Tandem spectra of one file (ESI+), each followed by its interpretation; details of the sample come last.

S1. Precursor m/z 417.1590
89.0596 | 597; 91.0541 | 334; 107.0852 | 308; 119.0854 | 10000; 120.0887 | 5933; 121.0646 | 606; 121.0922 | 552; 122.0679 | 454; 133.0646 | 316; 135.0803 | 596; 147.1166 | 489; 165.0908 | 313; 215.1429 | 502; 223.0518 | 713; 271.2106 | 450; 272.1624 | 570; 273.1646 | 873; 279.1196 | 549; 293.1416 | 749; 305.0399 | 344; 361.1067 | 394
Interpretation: Low-mass fragments fit 119.0854 C9H11+, 89.0596 C4H9O2+. Formula: undetermined. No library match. RT = 6.5 min

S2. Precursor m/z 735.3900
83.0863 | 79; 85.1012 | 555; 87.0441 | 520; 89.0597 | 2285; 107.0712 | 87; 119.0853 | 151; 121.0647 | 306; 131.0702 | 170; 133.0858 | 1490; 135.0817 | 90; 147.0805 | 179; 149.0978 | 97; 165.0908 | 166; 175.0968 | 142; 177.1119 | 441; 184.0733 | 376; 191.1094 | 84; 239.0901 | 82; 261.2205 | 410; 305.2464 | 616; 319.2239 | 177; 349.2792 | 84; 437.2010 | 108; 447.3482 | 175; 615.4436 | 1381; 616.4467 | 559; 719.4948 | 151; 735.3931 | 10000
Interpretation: Low-mass fragments fit 119.0853 C9H11+, 89.0597 C4H9O2+, 87.0441 C4H7O2+, 85.1012 C6H13+. Formula: undetermined. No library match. RT = 6.5 min

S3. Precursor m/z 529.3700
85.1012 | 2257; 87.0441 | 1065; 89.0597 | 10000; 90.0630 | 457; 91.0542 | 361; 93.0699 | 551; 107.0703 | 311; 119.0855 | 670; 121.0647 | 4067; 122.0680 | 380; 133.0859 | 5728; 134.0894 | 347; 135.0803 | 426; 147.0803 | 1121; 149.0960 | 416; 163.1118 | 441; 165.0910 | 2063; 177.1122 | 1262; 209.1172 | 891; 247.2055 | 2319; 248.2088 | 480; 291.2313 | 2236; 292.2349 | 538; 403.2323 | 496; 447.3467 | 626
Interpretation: C29H53O8+; most likely C29H52O8 as [M+H]+. No structure assigned. (p = 0.99). RT = 6.3 min.
Annotated peaks: m/z 85.1012 C6H13+ | m/z 87.0441 C4H7O2+ | m/z 93.0699 C7H9+ | m/z 119.0855 C9H11+ | m/z 121.0647 C8H9O+ | m/z 135.0803 C9H11O+ | m/z 147.0803 C10H11O+ | m/z 149.0960 C10H13O+ | m/z 163.1118 C11H15O+ | m/z 165.0910 C10H13O2+ | m/z 209.1172 C12H17O3+ | m/z 247.2055 C17H27O+ | m/z 291.2313 C19H31O2+ | m/z 403.2323 C20H35O8+ | m/z 447.3467 C28H47O4+ (CH6O4 lost)
Possible structures for C29H52O8 [M+H]+ (probability): CCCCCCCCCc1ccc(OCCOCCOCCOCCOCCOCCOCCO)cc1, p=0.22 | CCCCCCC(C)(C)c1ccc(OCCOCCOCCOCCOCCOCCOCCO)cc1, p=0.15 | not listed, p=0.63

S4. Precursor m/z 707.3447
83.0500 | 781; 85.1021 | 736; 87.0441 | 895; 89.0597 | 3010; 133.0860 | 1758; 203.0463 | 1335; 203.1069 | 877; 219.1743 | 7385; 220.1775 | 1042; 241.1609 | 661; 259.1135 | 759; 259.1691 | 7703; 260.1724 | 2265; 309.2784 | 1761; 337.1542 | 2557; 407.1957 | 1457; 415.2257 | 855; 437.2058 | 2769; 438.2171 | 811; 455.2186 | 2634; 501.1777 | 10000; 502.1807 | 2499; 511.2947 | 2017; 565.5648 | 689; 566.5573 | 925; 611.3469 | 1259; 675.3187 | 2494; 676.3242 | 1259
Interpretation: Losses from the precursor: CH4O to 675.3187. Low-mass fragments fit 133.0860 C6H13O3+, 89.0597 C4H9O2+, 87.0441 C4H7O2+, 83.0500 C5H7O+. Formula: undetermined. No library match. RT = 6.7 min

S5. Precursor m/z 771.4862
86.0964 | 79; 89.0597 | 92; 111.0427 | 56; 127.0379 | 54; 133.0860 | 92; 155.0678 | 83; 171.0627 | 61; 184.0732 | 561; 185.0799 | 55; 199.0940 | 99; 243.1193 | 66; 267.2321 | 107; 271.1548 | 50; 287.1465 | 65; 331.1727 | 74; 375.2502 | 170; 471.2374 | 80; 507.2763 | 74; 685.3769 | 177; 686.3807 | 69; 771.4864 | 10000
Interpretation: Low-mass fragments fit 133.0860 C6H13O3+, 89.0597 C4H9O2+, 86.0964 C5H12N+. Formula: undetermined. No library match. RT = 6.4 min

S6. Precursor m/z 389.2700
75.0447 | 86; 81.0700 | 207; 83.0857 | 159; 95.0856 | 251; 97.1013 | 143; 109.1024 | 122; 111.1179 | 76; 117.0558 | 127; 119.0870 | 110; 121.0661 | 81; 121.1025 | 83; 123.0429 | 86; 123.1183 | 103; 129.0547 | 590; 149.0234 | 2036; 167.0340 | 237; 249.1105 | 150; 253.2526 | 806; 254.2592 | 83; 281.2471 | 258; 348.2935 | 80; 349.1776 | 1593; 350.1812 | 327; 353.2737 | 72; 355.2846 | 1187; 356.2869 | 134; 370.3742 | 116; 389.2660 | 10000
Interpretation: Low-mass fragments fit 129.0547 C6H9O3+, 97.1013 C7H13+, 95.0856 C7H11+, 83.0857 C6H11+, 81.0700 C6H9+. Formula: undetermined. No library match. RT = 6.8 min

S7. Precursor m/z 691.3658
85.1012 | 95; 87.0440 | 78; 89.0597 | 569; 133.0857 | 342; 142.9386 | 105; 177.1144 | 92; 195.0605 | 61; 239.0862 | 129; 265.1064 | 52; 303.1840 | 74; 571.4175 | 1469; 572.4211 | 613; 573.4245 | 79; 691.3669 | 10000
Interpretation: Low-mass fragments fit 89.0597 C4H9O2+, 87.0440 C4H7O2+, 85.1012 C6H13+. Formula: undetermined. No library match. RT = 6.4 min

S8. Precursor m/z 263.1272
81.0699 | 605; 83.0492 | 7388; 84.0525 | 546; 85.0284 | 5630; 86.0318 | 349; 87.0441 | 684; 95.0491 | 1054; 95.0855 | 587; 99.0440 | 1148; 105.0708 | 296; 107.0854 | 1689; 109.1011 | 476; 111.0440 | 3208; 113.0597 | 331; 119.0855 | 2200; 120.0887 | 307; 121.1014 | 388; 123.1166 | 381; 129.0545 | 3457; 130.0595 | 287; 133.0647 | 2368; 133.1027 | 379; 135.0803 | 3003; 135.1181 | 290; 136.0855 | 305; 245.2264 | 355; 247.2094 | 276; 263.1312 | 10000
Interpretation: Formula candidates: C15H19O4+ 0.77. Assuming C15H19O4+: peaks explained: 135.0803 C9H11O+, 133.0647 C9H9O+, 129.0545 C6H9O3+, 119.0855 C9H11+, 113.0597 C6H9O2+, 111.0440 C6H7O2+, 109.1011 C8H13+, 107.0854 C8H11+, 105.0708 C8H9+, 99.0440 C5H7O2+, 95.0855 C7H11+, 95.0491 C6H7O+, 87.0441 C4H7O2+, 85.0284 C4H5O2+, 83.0492 C5H7O+, 81.0699 C6H9+. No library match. RT = 6.5 min

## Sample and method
The study covers: Homo sapiens, Propionibacterium acnes
Acquired on: Q Exactive
Preparation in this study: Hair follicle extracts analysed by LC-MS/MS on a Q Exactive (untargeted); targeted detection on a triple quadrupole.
Dataset: hair follicles propimycin detection
